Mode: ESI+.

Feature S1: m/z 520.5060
{"masses": [110.0971, 127.1083, 133.1039, 153.1283, 167.0510, 170.1535, 180.1781, 196.2024, 197.2188, 208.1635, 208.2060, 209.2103, 210.2052, 211.2087, 226.2159, 227.2177, 239.2554, 252.2647, 256.3034, 264.2710, 270.3125, 271.3176, 284.3438, 312.3019, 359.2231, 381.2267, 474.0615, 502.4792], "heights": [187, 131, 138, 120, 153, 173, 171, 992, 151, 145, 9999, 1277, 205, 120, 1694, 251, 138, 129, 158, 147, 594, 169, 156, 291, 156, 156, 129, 167], "ann": ["", "", "", "", "", "", "", "", "", "", "C14H26N+", "", "", "", "C14H28NO+", "", "", "", "", "", "", "", "", "", "", "", "", ""]}
Call: Ion formula probably C34H66NO2+. A better scan would help confirm this. (p = 0.80). Observed at 9.9 min.

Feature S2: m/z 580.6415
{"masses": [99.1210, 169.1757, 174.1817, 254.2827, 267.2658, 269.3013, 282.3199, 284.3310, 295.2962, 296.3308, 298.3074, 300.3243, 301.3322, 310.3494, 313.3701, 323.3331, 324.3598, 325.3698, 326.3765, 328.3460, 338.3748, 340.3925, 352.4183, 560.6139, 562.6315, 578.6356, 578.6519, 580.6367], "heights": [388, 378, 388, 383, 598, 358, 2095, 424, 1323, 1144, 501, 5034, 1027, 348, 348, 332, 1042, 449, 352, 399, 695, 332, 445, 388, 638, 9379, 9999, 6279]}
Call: Ion formula probably C39H82NO+. A better scan would help confirm this. Some main peaks are unassigned, so the spectrum may be mixed. Observed at 11.6 min.

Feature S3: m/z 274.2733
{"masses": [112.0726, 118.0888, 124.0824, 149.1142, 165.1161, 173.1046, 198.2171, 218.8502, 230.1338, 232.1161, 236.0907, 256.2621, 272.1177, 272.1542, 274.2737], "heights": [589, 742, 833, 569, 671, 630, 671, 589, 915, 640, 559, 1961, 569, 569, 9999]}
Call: Composition C16H36NO2+; not identified further. Observed at 12.3 min.

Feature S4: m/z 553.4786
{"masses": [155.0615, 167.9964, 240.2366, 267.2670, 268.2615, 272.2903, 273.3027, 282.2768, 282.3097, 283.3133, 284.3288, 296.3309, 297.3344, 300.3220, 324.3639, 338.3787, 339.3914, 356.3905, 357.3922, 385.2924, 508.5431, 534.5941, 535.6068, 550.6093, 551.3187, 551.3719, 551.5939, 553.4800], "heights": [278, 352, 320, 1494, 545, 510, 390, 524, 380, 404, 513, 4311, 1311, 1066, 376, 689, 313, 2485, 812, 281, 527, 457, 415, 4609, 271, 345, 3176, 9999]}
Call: Ion formula probably C32H66NaO5+. Another ion of the same compound would help confirm this. Observed at 9.7 min.

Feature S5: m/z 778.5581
{"masses": [95.0848, 109.1008, 180.1381, 184.0749, 245.2250, 263.2334, 278.1138, 296.1201, 306.2750, 337.2711, 341.3053, 352.1510, 433.3109, 434.3094, 495.4044, 496.4121, 509.4179, 603.5362, 604.5363, 605.5372, 617.4218, 618.4165, 619.4147, 619.5307, 620.5431, 637.5370, 638.5432, 707.6320], "heights": [701, 936, 3527, 3066, 738, 1028, 2069, 796, 1660, 803, 1599, 2425, 1940, 1092, 1055, 691, 687, 9999, 4895, 1092, 854, 1473, 708, 1000, 732, 823, 657, 670], "ann": ["C7H11+", "C8H13+", "C11H18NO+", "C12H10NO+", "C18H29+", "", "C11H21NO5P+", "", "", "C21H37O3+", "C21H41O3+", "C14H27NO7P+", "", "C22H44NO7+", "C30H55O5+", "C26H59NO5P+", "C31H57O5+", "", "", "", "", "", "", "C39H71O5+", "C35H74NO7+", "C39H73O6+", "C35H77NO6P+", ""]}
Call: Ion formula probably C41H81NO10P+. (p = 0.88). Observed at 9.3 min.

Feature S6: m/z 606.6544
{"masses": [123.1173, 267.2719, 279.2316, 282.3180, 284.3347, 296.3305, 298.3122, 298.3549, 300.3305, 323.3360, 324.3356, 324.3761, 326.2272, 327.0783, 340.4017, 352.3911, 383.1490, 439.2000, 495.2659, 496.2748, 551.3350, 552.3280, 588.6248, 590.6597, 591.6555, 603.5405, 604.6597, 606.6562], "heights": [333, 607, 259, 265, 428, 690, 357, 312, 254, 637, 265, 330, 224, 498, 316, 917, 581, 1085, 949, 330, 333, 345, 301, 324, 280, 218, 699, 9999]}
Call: Fragments with one fitting formula: 123.1173 C9H15+. Formula: undetermined. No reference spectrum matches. Observed at 9.5 min.

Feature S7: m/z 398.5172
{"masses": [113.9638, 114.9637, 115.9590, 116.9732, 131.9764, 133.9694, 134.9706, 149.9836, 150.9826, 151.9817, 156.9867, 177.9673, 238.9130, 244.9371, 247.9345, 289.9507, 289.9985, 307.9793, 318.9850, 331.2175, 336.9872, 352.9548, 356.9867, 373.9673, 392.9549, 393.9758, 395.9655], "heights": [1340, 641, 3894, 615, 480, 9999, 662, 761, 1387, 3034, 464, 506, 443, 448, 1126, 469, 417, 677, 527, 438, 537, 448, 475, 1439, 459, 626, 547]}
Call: Likely inorganic or metal-containing ion. (p = 0.80). Observed at 12.8 min.

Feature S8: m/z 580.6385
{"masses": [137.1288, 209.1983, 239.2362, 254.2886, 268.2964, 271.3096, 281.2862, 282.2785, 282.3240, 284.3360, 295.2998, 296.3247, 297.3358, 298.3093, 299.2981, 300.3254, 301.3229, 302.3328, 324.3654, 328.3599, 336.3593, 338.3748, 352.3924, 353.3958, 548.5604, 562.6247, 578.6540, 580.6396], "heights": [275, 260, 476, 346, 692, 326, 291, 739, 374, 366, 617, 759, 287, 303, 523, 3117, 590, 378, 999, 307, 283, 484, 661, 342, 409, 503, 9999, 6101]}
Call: Composition C39H82NO+; not identified further. A better scan would help confirm this. Observed at 10.6 min.

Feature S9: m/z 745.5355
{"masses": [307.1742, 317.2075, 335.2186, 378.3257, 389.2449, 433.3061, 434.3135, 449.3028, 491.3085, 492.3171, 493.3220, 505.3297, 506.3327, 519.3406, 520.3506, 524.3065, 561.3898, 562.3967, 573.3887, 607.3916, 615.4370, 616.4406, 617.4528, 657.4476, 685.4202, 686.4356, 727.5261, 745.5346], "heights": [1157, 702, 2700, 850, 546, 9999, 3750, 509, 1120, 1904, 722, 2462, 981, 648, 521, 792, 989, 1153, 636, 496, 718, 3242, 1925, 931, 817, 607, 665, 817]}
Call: Tentative formulas, best first: C39H79NaO9P+ 0.11. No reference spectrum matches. Observed at 10.2 min.

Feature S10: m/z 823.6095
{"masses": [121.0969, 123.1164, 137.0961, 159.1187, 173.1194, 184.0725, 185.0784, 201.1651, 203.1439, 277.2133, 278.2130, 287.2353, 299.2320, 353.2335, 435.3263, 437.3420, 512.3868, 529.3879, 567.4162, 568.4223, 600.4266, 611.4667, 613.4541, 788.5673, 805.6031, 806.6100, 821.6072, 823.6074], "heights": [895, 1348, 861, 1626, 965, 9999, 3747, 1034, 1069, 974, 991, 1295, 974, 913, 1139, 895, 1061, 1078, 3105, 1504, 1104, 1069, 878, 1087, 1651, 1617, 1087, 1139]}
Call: Fragments with one fitting formula: 137.0961 C9H13O+, 123.1164 C9H15+, 121.0969 C4H13N2O2+. Formula: undetermined. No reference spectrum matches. Observed at 9.3 min.

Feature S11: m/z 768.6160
{"masses": [102.1285, 119.0877, 137.0963, 149.1305, 155.0847, 157.1021, 158.1039, 159.1155, 161.0954, 173.0923, 175.1081, 185.1281, 197.1284, 198.0992, 209.1302, 211.1485, 213.1585, 231.2151, 251.1753, 253.2029, 267.1725, 365.3205, 377.3197, 378.3221, 393.3009, 471.2977, 765.5439, 766.3907], "heights": [710, 620, 579, 1509, 604, 2895, 873, 1745, 644, 2014, 938, 979, 1166, 775, 1590, 587, 1125, 636, 1199, 929, 881, 848, 9999, 4004, 1036, 612, 660, 579], "ann": ["", "", "C9H13O+", "", "C12H11+", "", "", "C12H15+", "C11H13O+", "", "", "", "", "", "", "C16H19+", "", "", "", "", "C19H23O+", "C27H41+", "C28H41+", "", "C27H39NO+•", "", "", ""]}
Call: Ion formula probably C48H82NO6+. A better scan would help confirm this. (p = 0.78). Observed at 10.2 min.

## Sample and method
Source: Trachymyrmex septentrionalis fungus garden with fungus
MS platform: maXis
Study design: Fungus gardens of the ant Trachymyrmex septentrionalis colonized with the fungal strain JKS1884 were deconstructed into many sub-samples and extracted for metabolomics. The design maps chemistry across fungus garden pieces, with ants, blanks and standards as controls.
Strain: JKS1884
Method: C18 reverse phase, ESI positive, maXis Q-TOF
Material: fungus garden
Extract: dichloromethane-methanol 2:1
Title: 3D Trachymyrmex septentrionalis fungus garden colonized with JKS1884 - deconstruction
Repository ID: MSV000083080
